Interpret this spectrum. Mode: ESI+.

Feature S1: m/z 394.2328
84.0419 ... 9.6
86.0943 ... 91.0
102.0523 ... 18.5
110.0701 ... 27.2 "C5H8N3+"
120.0793 ... 56.9 "C8H10N+"
128.1044 ... 56.6
129.1015 ... 29.6 "C6H13N2O+"
132.1002 ... 17.2 "C6H14NO2+"
136.0740 ... 100.0 "C8H10NO+"
171.1118 ... 11.7 "C8H15N2O2+"
177.1026 ... 15.3
183.1113 ... 10.0 "C9H15N2O2+"
189.1212 ... 20.7 "C8H17N2O3+"
200.1400 ... 16.8
205.0963 ... 19.9 "C11H13N2O2+ (loss of C9H19NO3)"
217.1319 ... 10.1 "C13H17N2O+ (loss of C7H15NO4)"
228.1295 ... 12.0
229.1171 ... 11.9 "C10H17N2O4+ (loss of C10H15NO)"
231.1687 ... 37.2 "C11H23N2O3+ (loss of C9H9NO2)"
235.1401 ... 18.4
236.1476 ... 12.0 "C10H22NO5+ (loss of C10H10N2)"
249.1231 ... 11.1
263.1387 ... 61.0 "C17H17N3+•"
273.1766 ... 96.7
274.1849 ... 12.4
276.1310 ... 12.4
277.1162 ... 18.9 "C14H17N2O4+ (loss of C6H15NO)"
277.1534 ... 22.8 "C15H21N2O3+ (loss of C5H11NO2)"
309.1881 ... 9.8
357.2024 ... 12.4 "C20H27N3O3+•"
374.1666 ... 12.1
375.2172 ... 12.7
389.8788 ... 14.4
392.1729 ... 14.4
392.2151 ... 22.2
394.2327 ... 51.0 "C20H32N3O5+ precursor"
Result: C20H32N3O5+; most likely C20H31N3O5 as [M+H]+. No structure assigned. RT = 164 s

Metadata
Organism or sample type: Mus musculus
Mass spectrometer: maXis
Preparation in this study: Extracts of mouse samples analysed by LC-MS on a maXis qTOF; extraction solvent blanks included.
Run details: genotype: Iga knockout; model: MUP-uPA
Project: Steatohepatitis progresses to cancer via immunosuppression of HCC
Tags: HCC, NAFLD, NASH
MassIVE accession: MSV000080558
